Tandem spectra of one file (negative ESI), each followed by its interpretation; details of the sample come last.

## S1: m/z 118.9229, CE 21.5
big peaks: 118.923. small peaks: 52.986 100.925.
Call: Reads as inorganic or metal-containing ion. This scan alone may not settle the call. The spectrum may be mixed. RT = 868 s

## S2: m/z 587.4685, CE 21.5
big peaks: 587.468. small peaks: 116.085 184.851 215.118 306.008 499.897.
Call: Tentative composition C37H63O5-. This scan alone may not settle the call. RT = 865 s

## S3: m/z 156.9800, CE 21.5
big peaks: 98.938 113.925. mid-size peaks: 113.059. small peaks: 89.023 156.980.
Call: Reads as inorganic or metal-containing ion. RT = 868 s

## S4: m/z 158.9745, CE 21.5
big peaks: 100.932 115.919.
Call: Reads as inorganic or metal-containing ion. RT = 869 s

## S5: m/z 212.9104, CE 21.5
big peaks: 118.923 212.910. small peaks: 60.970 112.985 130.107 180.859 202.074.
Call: Reads as inorganic or metal-containing ion. RT = 870 s

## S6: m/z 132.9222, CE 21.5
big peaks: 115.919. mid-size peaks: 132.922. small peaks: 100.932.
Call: Reads as inorganic or metal-containing ion. This scan alone may not settle the call. RT = 870 s

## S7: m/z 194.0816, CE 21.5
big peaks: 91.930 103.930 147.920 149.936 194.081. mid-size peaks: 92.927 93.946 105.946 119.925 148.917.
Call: Reads as inorganic or metal-containing ion. The spectrum may be mixed. RT = 869 s

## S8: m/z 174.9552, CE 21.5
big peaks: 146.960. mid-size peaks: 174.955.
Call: Reads as inorganic or metal-containing ion. This scan alone may not settle the call. RT = 868 s

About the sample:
Species: Solanum lycopersicum
Acquired on: Thermo Q Exactive Plus Orbitrap
Preparation in this study: Roots ground in liquid nitrogen, extracted with isopropanol/chloroform/water plus EquiSPLASH standard; C30 reversed-phase UHPLC, Q Exactive Plus, data-dependent MS/MS, positive and negative mode.
Sample: treatment: hypoxia (48 h waterlogging); method: C30 reversed phase, negative mode; strain: Moneymaker; extract: isopropanol/chloroform/methanol lipid extraction; material: roots
Project: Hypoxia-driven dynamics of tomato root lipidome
